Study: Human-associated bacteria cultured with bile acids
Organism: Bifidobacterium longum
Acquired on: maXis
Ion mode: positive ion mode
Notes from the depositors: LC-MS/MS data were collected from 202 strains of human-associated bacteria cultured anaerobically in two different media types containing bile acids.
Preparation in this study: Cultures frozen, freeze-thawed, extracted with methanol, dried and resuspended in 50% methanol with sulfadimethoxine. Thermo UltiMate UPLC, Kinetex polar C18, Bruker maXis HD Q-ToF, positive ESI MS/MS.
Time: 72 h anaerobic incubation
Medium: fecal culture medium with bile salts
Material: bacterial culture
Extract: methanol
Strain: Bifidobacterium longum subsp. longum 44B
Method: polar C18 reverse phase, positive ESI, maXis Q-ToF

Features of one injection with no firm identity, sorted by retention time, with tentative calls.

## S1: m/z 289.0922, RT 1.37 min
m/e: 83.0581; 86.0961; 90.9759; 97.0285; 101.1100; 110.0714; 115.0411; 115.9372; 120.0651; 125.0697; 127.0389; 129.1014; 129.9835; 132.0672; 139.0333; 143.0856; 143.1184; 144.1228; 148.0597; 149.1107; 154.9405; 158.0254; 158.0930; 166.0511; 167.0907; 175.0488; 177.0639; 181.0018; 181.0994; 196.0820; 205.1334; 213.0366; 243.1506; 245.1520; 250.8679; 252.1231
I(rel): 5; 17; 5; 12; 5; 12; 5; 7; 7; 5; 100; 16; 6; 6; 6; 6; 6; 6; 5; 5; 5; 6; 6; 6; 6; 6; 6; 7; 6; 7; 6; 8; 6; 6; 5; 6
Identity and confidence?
Mass differences fit C6H10O5 to 127.0389. Low-mass fragments fit 120.0651 C4H10NO3+, 97.0285 C5H5O2+, 86.0961 C5H12N+. Commonly read as 86.0961 (leucine or isoleucine immonium), though other structures fit. Formula: undetermined. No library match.

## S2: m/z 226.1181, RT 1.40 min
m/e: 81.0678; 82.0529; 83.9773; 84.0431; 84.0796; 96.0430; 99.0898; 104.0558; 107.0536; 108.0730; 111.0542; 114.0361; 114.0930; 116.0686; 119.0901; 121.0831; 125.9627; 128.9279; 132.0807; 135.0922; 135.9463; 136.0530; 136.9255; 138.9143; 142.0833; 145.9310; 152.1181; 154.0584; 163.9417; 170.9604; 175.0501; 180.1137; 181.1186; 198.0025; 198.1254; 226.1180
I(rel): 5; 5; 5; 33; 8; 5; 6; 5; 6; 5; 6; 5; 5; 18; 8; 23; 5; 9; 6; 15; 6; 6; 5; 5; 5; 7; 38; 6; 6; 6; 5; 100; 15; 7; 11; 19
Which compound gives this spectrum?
Best ion formula, uncertain: C10H16N3O3+. Likely class: Carboxylic acids and derivatives.
Fragment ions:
- 132.0807: C9H10N+ loss of CH6N2O3
- 135.0922: C8H11N2+ loss of C2H5NO3
- 152.1181: C8H14N3+ loss of C2H2O3
- 180.1137: C9H14N3O+ loss of CH2O2
- 226.1180: C10H16N3O3+ precursor

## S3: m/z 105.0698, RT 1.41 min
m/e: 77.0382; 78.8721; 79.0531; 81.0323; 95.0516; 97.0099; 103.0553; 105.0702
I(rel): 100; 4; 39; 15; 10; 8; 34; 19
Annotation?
Ion C8H9+, likely [M+H-H2O]+ of C8H10O; structure open. A better scan would help confirm this.
Fragment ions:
- 77.0382: C6H5+ loss of C2H4
- 105.0702: C8H9+ precursor
Possible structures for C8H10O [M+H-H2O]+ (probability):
- 2-Phenylethanol, OCCc1ccccc1 33%
- 1-Phenylethanol, CC(O)c1ccccc1 6%
- 4-Methylbenzyl alcohol, Cc1ccc(CO)cc1 3%
- none of these 58%

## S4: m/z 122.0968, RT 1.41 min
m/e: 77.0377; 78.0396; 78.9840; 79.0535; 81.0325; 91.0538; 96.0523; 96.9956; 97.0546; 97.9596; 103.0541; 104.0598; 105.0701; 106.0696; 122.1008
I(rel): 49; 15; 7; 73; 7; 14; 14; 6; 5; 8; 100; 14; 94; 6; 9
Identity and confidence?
Mass differences fit NH3 to 105.0701, CH5N to 91.0538, C2H7N to 77.0377. Ranked ion formulas (unconfirmed): C8H12N+ (44% of fragment height). Top candidate: [M+H]+ of C8H11N. If C8H12N+: peaks explained: 105.0701 C8H9+, 91.0538 C7H7+, 79.0535 C6H7+, 77.0377 C6H5+. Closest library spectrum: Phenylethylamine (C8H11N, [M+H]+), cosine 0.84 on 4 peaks; too weak to name it.

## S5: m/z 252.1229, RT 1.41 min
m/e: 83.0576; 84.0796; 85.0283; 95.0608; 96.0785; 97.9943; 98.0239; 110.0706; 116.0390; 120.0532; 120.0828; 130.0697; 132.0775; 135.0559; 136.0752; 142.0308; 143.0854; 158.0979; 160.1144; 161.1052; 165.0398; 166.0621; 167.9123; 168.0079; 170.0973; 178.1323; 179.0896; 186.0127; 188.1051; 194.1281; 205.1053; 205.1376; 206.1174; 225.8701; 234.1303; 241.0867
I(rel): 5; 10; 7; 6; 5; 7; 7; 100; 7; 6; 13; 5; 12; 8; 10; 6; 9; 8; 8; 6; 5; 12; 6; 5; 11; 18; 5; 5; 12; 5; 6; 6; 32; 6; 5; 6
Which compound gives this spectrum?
Best ion formula, uncertain: C13H18NO4+. Some main peaks are unassigned, so the spectrum may be mixed.

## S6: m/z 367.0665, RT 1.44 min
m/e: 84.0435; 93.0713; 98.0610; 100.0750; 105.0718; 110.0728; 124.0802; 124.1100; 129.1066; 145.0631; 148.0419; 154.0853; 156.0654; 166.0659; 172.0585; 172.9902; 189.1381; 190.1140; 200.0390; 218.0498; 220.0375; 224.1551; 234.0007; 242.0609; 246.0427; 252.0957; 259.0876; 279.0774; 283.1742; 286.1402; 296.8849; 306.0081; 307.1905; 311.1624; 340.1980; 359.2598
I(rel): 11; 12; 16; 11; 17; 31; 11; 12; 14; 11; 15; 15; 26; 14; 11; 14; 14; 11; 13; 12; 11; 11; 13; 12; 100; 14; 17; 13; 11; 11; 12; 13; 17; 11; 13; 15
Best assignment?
Low-mass fragments fit 84.0435 C4H6NO+. Formula: undetermined. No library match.

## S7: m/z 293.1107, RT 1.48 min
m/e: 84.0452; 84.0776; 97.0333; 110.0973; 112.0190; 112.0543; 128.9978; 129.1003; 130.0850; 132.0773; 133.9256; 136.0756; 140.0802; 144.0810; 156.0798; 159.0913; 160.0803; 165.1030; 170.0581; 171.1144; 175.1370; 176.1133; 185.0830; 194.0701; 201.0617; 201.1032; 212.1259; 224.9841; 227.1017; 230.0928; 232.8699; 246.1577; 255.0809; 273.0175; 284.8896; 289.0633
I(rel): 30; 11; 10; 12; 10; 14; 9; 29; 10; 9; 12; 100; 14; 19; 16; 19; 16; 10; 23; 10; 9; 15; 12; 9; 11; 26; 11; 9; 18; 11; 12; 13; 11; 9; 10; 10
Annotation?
Low-mass fragments fit 110.0973 C7H12N+, 84.0452 C4H6NO+. Commonly read as 84.0452 (glutamate or glutamine fragment), though other structures fit. Formula: undetermined. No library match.

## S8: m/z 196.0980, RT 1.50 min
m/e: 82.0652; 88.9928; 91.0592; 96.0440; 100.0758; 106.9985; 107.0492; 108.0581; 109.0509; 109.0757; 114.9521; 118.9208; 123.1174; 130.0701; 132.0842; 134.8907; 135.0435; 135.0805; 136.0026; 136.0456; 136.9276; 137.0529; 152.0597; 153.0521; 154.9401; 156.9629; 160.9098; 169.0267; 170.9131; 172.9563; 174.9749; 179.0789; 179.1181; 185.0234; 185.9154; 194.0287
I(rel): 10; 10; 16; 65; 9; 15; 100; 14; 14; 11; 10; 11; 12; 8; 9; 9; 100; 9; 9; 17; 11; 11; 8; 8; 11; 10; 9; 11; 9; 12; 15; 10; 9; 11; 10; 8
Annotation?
Ion C10H14NO3+, likely [M+H]+ of C10H13NO3; structure open. A better scan would help confirm this.
Fragment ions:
- 82.0652: C5H8N+ loss of C5H6O3
- 96.0440: C5H6NO+ loss of C5H8O2
- 100.0758: C5H10NO+ loss of C5H4O2
- 107.0492: C7H7O+ loss of C3H7NO2
- 135.0435: C8H7O2+ loss of C2H7NO
- 135.0805: C9H11O+ loss of CH3NO2

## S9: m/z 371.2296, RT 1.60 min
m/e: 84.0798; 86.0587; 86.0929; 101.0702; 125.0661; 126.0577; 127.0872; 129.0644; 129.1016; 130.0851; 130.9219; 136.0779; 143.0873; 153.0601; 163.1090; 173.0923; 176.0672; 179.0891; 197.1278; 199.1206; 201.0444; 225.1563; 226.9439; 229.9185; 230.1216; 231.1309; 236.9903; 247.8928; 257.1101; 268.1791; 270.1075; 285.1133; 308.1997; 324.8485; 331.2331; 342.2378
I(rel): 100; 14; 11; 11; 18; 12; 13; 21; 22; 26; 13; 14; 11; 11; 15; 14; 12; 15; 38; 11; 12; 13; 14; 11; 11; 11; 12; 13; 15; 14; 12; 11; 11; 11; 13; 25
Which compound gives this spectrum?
Ion formula C17H31N4O5+; adduct and structure open. A better scan would help confirm this.

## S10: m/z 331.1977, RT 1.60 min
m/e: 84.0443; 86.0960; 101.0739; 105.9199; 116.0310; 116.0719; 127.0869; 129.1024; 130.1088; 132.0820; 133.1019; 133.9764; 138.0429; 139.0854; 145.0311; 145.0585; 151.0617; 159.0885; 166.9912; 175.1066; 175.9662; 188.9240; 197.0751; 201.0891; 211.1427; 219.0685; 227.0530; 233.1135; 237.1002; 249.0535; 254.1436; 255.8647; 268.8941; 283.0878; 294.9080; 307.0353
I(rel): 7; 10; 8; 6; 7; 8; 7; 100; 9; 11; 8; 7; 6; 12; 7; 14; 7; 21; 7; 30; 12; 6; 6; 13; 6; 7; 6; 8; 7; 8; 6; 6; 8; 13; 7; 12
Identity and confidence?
Best ion formula, uncertain: C14H27N4O5+. A better scan would help confirm this.
Fragment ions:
- 84.0443: C4H6NO+
- 86.0960: C5H12N+
- 127.0869: C6H11N2O+
- 129.1024: C6H13N2O+
- 133.1019: C10H13+ loss of C4H14N4O5
- 151.0617: C6H7N4O+ loss of C8H20O4
- 159.0885: C5H11N4O2+ loss of C9H16O3
- 175.1066: C7H15N2O3+ loss of C7H12N2O2
- 201.0891: C11H11N3O+•
- 233.1135: C9H17N2O5+ loss of C5H10N2
Possible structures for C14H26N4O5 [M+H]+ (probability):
- Leu-Gln-Ala, CC(C)CC(N)C(=O)NC(CCC(N)=O)C(=O)NC(C)C(=O)O 11%
- Ile-Gln-Ala, CCC(C)C(N)C(=O)NC(CCC(N)=O)C(=O)NC(C)C(=O)O 5%
- Ala-Gln-Ile, CCC(C)C(NC(=O)C(CCC(N)=O)NC(=O)C(C)N)C(=O)O 3%
- none of these 81%

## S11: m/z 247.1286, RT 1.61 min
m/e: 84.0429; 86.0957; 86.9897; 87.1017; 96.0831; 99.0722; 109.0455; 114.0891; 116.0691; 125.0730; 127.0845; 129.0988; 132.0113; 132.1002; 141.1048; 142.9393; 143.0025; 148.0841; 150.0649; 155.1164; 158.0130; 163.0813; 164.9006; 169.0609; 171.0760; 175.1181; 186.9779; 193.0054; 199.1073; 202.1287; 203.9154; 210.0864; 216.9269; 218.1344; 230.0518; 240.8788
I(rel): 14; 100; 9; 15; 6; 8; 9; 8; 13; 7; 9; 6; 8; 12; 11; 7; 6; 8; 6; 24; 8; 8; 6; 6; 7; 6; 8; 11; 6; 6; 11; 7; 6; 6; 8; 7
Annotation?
Ion formula C10H19N2O5+; adduct and structure open. A better scan would help confirm this.

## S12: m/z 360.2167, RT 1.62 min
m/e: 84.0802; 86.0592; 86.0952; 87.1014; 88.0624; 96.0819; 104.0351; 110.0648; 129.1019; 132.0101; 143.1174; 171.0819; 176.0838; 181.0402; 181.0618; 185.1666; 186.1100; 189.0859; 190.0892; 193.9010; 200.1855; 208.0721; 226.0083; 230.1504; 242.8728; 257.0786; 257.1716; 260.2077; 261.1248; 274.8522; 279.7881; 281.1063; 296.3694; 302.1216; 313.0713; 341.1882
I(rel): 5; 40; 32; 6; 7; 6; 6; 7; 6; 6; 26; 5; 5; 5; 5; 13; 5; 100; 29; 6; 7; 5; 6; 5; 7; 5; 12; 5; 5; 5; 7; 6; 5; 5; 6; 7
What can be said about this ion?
Best ion formula, uncertain: C21H30NO4+. Some main peaks are unassigned, so the spectrum may be mixed.

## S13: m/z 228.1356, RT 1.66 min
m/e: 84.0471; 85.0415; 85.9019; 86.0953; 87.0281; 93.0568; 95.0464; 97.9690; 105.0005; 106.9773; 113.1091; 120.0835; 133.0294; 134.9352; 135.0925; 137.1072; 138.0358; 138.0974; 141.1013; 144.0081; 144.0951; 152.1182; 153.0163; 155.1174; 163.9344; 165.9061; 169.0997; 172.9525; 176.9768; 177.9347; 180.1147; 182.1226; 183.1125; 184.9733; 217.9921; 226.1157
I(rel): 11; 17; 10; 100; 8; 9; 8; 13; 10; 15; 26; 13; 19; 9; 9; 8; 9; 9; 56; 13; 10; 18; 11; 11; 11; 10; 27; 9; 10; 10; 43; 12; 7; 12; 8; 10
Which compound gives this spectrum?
Ion formula C10H18N3O3+; adduct and structure open. A better scan would help confirm this.

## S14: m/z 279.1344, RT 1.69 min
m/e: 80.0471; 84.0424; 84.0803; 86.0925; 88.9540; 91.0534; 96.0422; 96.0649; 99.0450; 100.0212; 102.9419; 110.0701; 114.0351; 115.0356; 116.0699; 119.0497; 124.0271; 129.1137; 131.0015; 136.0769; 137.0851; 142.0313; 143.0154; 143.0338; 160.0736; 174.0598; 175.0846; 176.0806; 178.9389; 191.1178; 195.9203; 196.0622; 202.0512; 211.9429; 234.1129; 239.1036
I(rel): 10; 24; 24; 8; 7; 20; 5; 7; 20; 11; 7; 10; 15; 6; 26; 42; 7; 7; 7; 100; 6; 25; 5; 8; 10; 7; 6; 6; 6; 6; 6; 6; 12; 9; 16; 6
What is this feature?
Best ion formula, uncertain: C14H19N2O4+.

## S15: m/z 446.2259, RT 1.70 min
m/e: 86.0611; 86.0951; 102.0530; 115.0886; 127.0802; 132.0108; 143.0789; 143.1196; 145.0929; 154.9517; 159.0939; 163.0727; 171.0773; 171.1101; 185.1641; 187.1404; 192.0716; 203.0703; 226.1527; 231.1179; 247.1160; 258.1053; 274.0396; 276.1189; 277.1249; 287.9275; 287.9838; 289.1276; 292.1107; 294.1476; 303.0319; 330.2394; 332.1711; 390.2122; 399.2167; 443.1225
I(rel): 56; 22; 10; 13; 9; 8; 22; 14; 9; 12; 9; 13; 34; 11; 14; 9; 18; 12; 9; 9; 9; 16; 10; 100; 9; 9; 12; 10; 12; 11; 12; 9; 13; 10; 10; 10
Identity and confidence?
Ion C18H32N5O8+, likely [M+H]+ of C18H31N5O8; structure open. A better scan would help confirm this.
Fragment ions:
- 171.0773: C7H11N2O3+
- 185.1641: C10H21N2O+
- 203.0703: C12H11O3+
- 258.1053: C5H16N5O7+ loss of C13H16O
- 276.1189: C10H18N3O6+ loss of C8H14N2O2
- 289.1276: C13H21O7+ loss of C5H11N5O
- 330.2394: C16H32N3O4+ loss of C2N2O4

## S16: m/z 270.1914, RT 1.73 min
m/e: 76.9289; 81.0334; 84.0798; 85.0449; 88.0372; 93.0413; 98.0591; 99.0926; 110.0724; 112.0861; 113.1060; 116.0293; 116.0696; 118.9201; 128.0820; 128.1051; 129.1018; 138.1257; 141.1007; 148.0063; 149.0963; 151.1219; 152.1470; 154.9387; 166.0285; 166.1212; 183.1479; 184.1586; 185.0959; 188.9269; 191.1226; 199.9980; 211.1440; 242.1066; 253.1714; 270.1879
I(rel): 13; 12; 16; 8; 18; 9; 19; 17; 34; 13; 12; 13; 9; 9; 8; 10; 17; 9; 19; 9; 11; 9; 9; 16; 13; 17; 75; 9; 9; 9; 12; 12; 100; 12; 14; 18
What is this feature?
Ion C12H24N5O2+, likely [M+H]+ of C12H23N5O2; structure open. Likely class: Carboxylic acids and derivatives. A better scan would help confirm this.
Fragment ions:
- 81.0334: C5H5O+ loss of C7H19N5O
- 84.0798: C5H10N+ loss of C7H14N4O2
- 98.0591: C5H8NO+ loss of C7H16N4O
- 99.0926: C5H11N2+ loss of C7H13N3O2
- 112.0861: C5H10N3+ loss of C7H14N2O2
- 128.0820: C5H10N3O+ loss of C7H14N2O
- 129.1018: C6H13N2O+ loss of C6H11N3O
- 166.1212: C8H14N4+•
- 211.1440: C11H19N2O2+ loss of CH5N3
Possible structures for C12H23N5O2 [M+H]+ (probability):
- cyclo(L-Leu-Arg), CC(C)CC1NC(=O)C(CCCNC(=N)N)NC1=O 31%
- CCC(C)C1NC(=O)C(CCCNC(=N)N)NC1=O (in silico) 6%
- none of these 63%
